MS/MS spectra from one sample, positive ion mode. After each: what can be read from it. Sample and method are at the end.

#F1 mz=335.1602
136.0759 ... 999 <C8H10NO+> | 200.0920 ... 440 <C9H14NO4+> | 196.0970 ... 277 <C10H14NO3+> | 122.0604 ... 146 <C7H8NO+> | 140.0707 ... 89 <C7H10NO2+> | 168.0658 ... 68 <C8H10NO3+> | 91.0549 ... 62 <C7H7+> | 94.0658 ... 53 <C6H8N+> | 150.0552 ... 51 <C8H8NO2+> | 182.0813 ... 51 <C9H12NO3+>
Ion C17H23N2O5+, likely [M+H]+ of C17H22N2O5; structure open. Energy setting: 27.5.
Structure candidates for C17H22N2O5 [M+H]+, most likely first: COc1ccc(N2CC(C(=O)NC(C(=O)O)C(C)C)CC2=O)cc1 (0.33); not listed (0.67)

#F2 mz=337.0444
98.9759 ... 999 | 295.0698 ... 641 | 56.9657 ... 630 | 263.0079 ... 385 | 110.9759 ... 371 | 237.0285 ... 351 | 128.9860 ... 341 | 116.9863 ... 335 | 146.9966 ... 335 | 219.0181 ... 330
Reads as calcium adduct ion (CaC10H17O10+). Energy setting: 27.5.

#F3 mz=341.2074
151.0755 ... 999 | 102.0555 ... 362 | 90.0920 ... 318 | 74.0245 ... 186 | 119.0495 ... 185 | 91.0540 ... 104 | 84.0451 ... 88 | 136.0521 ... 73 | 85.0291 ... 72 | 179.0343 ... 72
Ranked ion formulas (unconfirmed): C17H29N2O5+ (score 0.53, explains 66%). Top candidate: [M+H]+ of C17H28N2O5. If C17H29N2O5+: main product ions: 179.0343 C9H7O4+, 151.0755 C9H11O2+, 119.0495 C8H7O+, 102.0555 C4H8NO2+, 91.0540 C7H7+, 90.0920 C4H12NO+, 85.0291 C4H5O2+, 84.0451 C4H6NO+, 74.0245 C2H4NO2+. Energy setting: 27.5.

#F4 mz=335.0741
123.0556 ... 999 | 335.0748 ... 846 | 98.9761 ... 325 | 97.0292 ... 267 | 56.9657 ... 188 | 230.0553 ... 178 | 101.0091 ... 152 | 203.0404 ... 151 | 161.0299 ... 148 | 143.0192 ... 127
By mass alone: 123.0556 C6H7N2O+. Energy setting: 27.5.

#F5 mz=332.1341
108.0812 ... 999 <C7H10N+> | 152.0707 ... 769 <C8H10NO2+> | 332.1340 ... 535 <C14H22NO8+ precursor> | 314.1233 ... 413 <C14H20NO7+> | 134.0602 ... 156 <C8H8NO+> | 124.0760 ... 152 <C7H10NO+> | 136.0758 ... 145 <C8H10NO+> | 170.0812 ... 140 <C8H12NO3+> | 85.0291 ... 75 <C4H5O2+> | 69.0343 ... 70 <C4H5O+>
Tentatively Pyridoxine + O-Hex, Cc1ncc(COC2OC(CO)C(O)C(O)C2O)c(CO)c1O or a related isomer (C14H21NO8, [M+H]+). Energy setting: 27.5.
Structure candidates for C14H21NO8 [M+H]+, most likely first: Pyridoxine + O-Hex, Cc1ncc(COC2OC(CO)C(O)C(O)C2O)c(CO)c1O (0.24); Cc1ncc(COCC2OC(O)C(O)C(O)C2O)c(CO)c1O (0.06); Cc1ncc(COC2(CO)OC(CO)C(O)C2O)c(CO)c1O (0.04); not listed (0.66)

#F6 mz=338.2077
177.0549 ... 999 <C10H9O3+> | 234.1127 ... 943 <C13H16NO3+> | 338.2077 ... 588 <C17H28N3O4+ precursor> | 72.0816 ... 558 <C4H10N+> | 145.0285 ... 518 <C9H5O2+> | 70.0660 ... 176 <C4H8N+> | 100.0762 ... 175 <C5H10NO+> | 321.1811 ... 160 <C17H25N2O4+> | 117.0339 ... 118 <C8H5O+> | 110.0969 ... 108 <C7H12N+>
Ion C17H28N3O4+, likely [M+H]+ of C17H27N3O4; structure open. Energy setting: 27.5.

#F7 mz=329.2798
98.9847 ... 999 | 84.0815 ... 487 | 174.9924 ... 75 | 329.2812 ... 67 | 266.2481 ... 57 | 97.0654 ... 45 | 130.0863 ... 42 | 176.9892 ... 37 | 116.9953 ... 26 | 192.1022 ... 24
Tentatively Lauroyl Lysine, CCCCCCCCCCCC(=O)NCCCCC(N)C(=O)O or a related isomer (C18H36N2O3, [M+H]+). Much of the strong signal is not assigned to this ion. Energy setting: 27.5.

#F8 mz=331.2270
98.9847 ... 999 | 95.0497 ... 489 <C6H7O+> | 331.2265 ... 420 <C21H31O3+ precursor> | 313.2163 ... 334 <C21H29O2+> | 109.1016 ... 317 <C8H13+> | 123.0444 ... 271 <C7H7O2+> | 67.0551 ... 222 <C5H7+> | 107.0860 ... 218 <C8H11+> | 295.2062 ... 204 <C21H27O+> | 81.0706 ... 179 <C6H9+>
The ion is C21H31O3+. Energy setting: 27.5.

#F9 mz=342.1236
142.0653 ... 999 <C10H8N+> | 225.0660 ... 713 <C13H9N2O2+> | 197.0711 ... 350 <C12H9N2O+> | 115.0547 ... 98 <C9H7+> | 144.0445 ... 59 <C9H6NO+> | 119.0858 ... 33 | 107.0859 ... 31 | 95.0860 ... 29
Ion C21H16N3O2+, likely [M+H]+ of C21H15N3O2; structure open. Energy setting: 27.5.
Structure candidates for C21H15N3O2 [M+H]+, most likely first: bisindolylmaleimide v, CN1C(=O)C(c2c[nH]c3ccccc23)=C(c2c[nH]c3ccccc23)C1=O (0.41); COc1ccc2c(c1)[nH]c1c(C(=O)c3c[nH]c4ccccc34)nccc12 (0.03); not listed (0.56)

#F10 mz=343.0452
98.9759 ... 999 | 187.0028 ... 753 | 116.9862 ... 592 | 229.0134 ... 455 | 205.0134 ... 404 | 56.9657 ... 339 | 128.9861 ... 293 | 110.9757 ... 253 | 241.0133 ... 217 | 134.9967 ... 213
Reads as calcium adduct ion (CaC11H15N2O8+). Energy setting: 27.5.

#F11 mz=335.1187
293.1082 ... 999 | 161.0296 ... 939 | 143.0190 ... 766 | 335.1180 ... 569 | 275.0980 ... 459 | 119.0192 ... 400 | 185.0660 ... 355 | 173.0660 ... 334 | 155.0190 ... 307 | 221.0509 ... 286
Neutral losses: C2H2O to 293.1082, C2H4O2 to 275.0980, C6H10O5 to 173.0660. Energy setting: 27.5.

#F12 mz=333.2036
333.2037 ... 999 <C18H30NaO4+ precursor> | 98.9847 ... 146 | 119.0858 ... 37 <C9H11+> | 105.0704 ... 26 <C8H9+> | 195.0992 ... 24 <C9H16NaO3+> | 93.0704 ... 19 <C7H9+> | 91.0548 ... 18 <C7H7+> | 107.0859 ... 17 <C8H11+> | 176.9896 ... 17 | 95.0861 ... 16 <C7H11+>
Ion C18H30NaO4+, likely [M+Na]+ of C18H30O4; structure open. Energy setting: 27.5.

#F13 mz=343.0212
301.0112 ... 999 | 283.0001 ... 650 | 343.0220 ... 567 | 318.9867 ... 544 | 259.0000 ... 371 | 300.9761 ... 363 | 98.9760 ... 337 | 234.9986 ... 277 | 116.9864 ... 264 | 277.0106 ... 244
Reads as metal adduct ion. Energy setting: 27.5.

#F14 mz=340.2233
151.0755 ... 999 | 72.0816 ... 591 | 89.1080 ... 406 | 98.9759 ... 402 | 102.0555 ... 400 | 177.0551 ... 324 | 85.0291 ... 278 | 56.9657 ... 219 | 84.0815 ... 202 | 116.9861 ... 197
By mass alone: 102.0555 C4H8NO2+, 89.1080 C4H13N2+. Energy setting: 27.5.

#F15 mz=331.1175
211.0603 ... 999 <C10H11O5+> | 331.1177 ... 457 <C18H19O6+ precursor> | 150.0314 ... 295 <C8H6O3+•> | 196.0368 ... 284 <C9H8O5+•> | 98.9847 ... 226 | 168.0419 ... 120 <C8H8O4+•> | 147.0442 ... 114 <C9H7O2+> | 178.0264 ... 98 | 214.0474 ... 93 | 119.0493 ... 56 <C8H7O+>
Tentatively COc1cc2c(c(OC)c1OC)C(=O)CC(c1ccc(O)cc1)O2 or a related isomer (C18H18O6, [M+H]+). Energy setting: 27.5.
Structure candidates for C18H18O6 [M+H]+, most likely first: COc1cc2c(c(OC)c1OC)C(=O)CC(c1ccc(O)cc1)O2 (0.41); not listed (0.59)

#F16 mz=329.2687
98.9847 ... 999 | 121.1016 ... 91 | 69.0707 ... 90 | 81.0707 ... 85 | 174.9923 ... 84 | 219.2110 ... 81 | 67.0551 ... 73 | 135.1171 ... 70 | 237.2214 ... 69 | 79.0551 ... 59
By mass alone: 121.1016 C9H13+. Energy setting: 27.5.

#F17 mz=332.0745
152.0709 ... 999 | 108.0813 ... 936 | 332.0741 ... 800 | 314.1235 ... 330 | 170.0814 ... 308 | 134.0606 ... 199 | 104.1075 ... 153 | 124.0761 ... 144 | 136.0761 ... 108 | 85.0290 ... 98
By mass alone: 170.0814 C8H12NO3+, 152.0709 C8H10NO2+, 136.0761 C8H10NO+, 124.0761 C7H10NO+, 108.0813 C7H10N+, 104.1075 C5H14NO+, 85.0290 C4H5O2+. Commonly read as 104.1075 (choline), though other structures fit. Energy setting: 27.5.

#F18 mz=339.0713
109.0289 ... 999 <C6H5O2+> | 81.0342 ... 939 <C5H5O+> | 177.0549 ... 520 <C10H9O3+> | 127.0393 ... 281 <C6H7O3+> | 145.0286 ... 266 <C9H5O2+> | 97.0290 ... 173 <C5H5O2+> | 69.0344 ... 168 <C4H5O+> | 53.0395 ... 167 <C4H5+> | 151.0392 ... 114 <C8H7O3+> | 85.0291 ... 110 <C4H5O2+>
Ion C15H15O9+, likely [M+H]+ of C15H14O9; structure open. Energy setting: 27.5.

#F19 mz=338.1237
130.0654 ... 999 <C9H8N+> | 132.0446 ... 764 <C8H6NO+> | 176.0709 ... 507 <C10H10NO2+> | 85.0291 ... 340 <C4H5O2+> | 158.0603 ... 278 <C10H8NO+> | 148.0759 ... 275 <C9H10NO+> | 177.0550 ... 135 <C10H9O3+> | 234.1128 ... 114 <C13H16NO3+> | 120.0811 ... 112 <C8H10N+> | 97.0289 ... 100 <C5H5O2+>
Tentatively Iaa-glucose, O=C(Cc1c[nH]c2ccccc12)OC1OC(CO)C(O)C(O)C1O or a related isomer (C16H19NO7, [M+H]+). Energy setting: 27.5.
Structure candidates for C16H19NO7 [M+H]+, most likely first: Iaa-glucose, O=C(Cc1c[nH]c2ccccc12)OC1OC(CO)C(O)C(O)C1O (0.63); N-glucopyranosyl indole-3-acetic acid, O=C(O)Cc1cn(C2OC(CO)C(O)C(O)C2O)c2ccccc12 (0.06); O=C(Cc1c[nH]c2ccccc12)OC1C(CO)OC(O)C(O)C1O (0.04); not listed (0.27)

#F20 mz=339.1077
177.0548 ... 999 <C10H9O3+> | 145.0285 ... 566 <C9H5O2+> | 117.0339 ... 251 <C8H5O+> | 81.0342 ... 104 <C5H5O+> | 321.0971 ... 102 <C16H17O7+> | 89.0392 ... 78 <C7H5+> | 149.0599 ... 78 <C9H9O2+> | 69.0344 ... 58 <C4H5O+> | 109.0289 ... 43 <C6H5O2+> | 85.0291 ... 41 <C4H5O2+>
Tentatively HY-N2723, COc1cc(C=CC(=O)OCC2OC(O)C(O)C(O)C2O)ccc1O or a related isomer (C16H20O9, [M+H-H2O]+). Energy setting: 27.5.
Structure candidates for C16H20O9 [M+H-H2O]+, most likely first: HY-N2723, COc1cc(C=CC(=O)OCC2OC(O)C(O)C(O)C2O)ccc1O (0.19); Feruloyl Hexoside, COc1cc(C=CC(=O)OC2OC(CO)C(O)C(O)C2O)ccc1O (0.14); not listed (0.67)

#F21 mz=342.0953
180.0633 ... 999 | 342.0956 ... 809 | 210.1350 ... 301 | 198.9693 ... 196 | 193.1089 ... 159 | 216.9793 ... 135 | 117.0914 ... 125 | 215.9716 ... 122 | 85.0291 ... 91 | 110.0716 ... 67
By mass alone: 117.0914 C6H13O2+, 110.0716 C5H8N3+, 85.0291 C4H5O2+. Energy setting: 27.5.

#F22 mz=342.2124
163.1331 ... 999 <C8H19O3+> | 107.0708 ... 392 <C4H11O3+> | 89.0604 ... 349 <C4H9O2+> | 181.0497 ... 198 <C9H9O4+> | 85.0291 ... 173 <C4H5O2+> | 57.0708 ... 144 <C4H9+> | 101.0965 ... 130 <C6H13O+> | 55.0551 ... 75 <C4H7+> | 81.0341 ... 57 <C5H5O+> | 69.0343 ... 51 <C4H5O+>
Likely CCCCOCCOCCOC1OC(CO)C(O)C(O)C1O or a close isomer (C14H28O8, [M+NH4]+). Energy setting: 27.5.
Structure candidates for C14H28O8 [M+NH4]+, most likely first: CCCCOCCOCCOC1OC(CO)C(O)C(O)C1O (0.72); not listed (0.28)

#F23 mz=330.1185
98.9847 ... 999 | 124.0396 ... 881 <C6H6NO2+> | 106.0292 ... 616 <C6H4NO+> | 250.0713 ... 305 <C12H12NO5+> | 192.1021 ... 283 <C11H14NO2+> | 268.0820 ... 238 <C12H14NO6+> | 81.0342 ... 181 <C5H5O+> | 78.0346 ... 140 <C5H4N+> | 109.0289 ... 134 <C6H5O2+> | 137.0598 ... 123 <C8H9O2+>
Ion C14H20NO8+, likely [M+H]+ of C14H19NO8; structure open. Likely class: Pyridines and derivatives. Energy setting: 27.5.
Structure candidates for C14H19NO8 [M+H]+, most likely first: O=C(OCC1OC(OCCO)C(O)C(O)C1O)c1cccnc1 (in silico) (0.19); not listed (0.81)

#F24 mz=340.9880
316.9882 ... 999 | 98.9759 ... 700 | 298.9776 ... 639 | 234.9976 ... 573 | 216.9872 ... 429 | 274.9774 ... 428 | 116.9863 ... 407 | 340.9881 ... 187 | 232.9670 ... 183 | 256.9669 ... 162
Reads as inorganic or metal-containing ion. Energy setting: 27.5.

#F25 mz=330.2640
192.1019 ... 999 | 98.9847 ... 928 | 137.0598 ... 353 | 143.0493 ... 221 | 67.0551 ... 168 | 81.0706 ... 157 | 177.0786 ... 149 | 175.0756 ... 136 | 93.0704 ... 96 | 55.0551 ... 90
Ion C18H36NO4+, likely [M+NH4]+ of C18H32O4; structure open. Much of the strong signal is not assigned to this ion. Energy setting: 27.5.

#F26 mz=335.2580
335.2582 ... 999 <C21H35O3+ precursor> | 67.0551 ... 962 <C5H7+> | 81.0706 ... 875 <C6H9+> | 95.0861 ... 700 <C7H11+> | 93.0704 ... 550 <C7H9+> | 79.0550 ... 483 <C6H7+> | 107.0860 ... 277 <C8H11+> | 109.1016 ... 272 <C8H13+> | 57.0344 ... 249 <C3H5O+> | 91.0548 ... 237 <C7H7+>
Tentatively the lipid MG 18:3 (C21H36O4, [M+H-H2O]+). Energy setting: 27.5.

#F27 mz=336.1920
143.1181 ... 999 <C7H15N2O+> | 72.0816 ... 754 <C4H10N+> | 88.0764 ... 748 <C4H10NO+> | 126.0917 ... 474 <C7H12NO+> | 336.1917 ... 248 <C17H26N3O4+ precursor> | 70.0660 ... 138 <C4H8N+> | 110.0970 ... 127 <C7H12N+> | 71.0738 ... 100 | 177.0553 ... 94 <C10H9O3+> | 206.1182 ... 79 <C12H16NO2+>
Ion C17H26N3O4+, likely [M+H]+ of C17H25N3O4; structure open. Energy setting: 27.5.

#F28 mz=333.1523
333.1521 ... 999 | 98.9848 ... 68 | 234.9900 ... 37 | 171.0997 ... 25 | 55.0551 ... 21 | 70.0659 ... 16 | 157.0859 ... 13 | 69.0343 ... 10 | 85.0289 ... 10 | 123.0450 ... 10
Neutral losses: C6H10O5 to 171.0997. By mass alone: 157.0859 C8H13O3+, 85.0289 C4H5O2+. Energy setting: 27.5.

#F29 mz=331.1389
98.9848 ... 999 | 69.0344 ... 708 <C4H5O+> | 81.0342 ... 592 <C5H5O+> | 55.0551 ... 547 <C4H7+> | 111.0808 ... 536 <C7H11O+> | 127.0392 ... 528 <C6H7O3+> | 209.1175 ... 485 <C12H17O3+> | 85.0290 ... 381 <C4H5O2+> | 97.0290 ... 374 <C5H5O2+> | 151.0755 ... 346 <C9H11O2+>
The ion is C15H23O8+. Energy setting: 27.5.

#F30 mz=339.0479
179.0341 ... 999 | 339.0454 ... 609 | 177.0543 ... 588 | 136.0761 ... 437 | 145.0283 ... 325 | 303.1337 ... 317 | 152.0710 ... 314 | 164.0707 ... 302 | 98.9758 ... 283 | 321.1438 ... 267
By mass alone: 152.0710 C8H10NO2+, 136.0761 C8H10NO+. Commonly read as 136.0761 (tyrosine immonium), though other structures fit. Energy setting: 27.5.

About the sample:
Study organism: Perilla frutescens
MS platform: Q Exactive
Title: Reference metabolome of Perilla frutescens, several tissues, redundant spectra removed
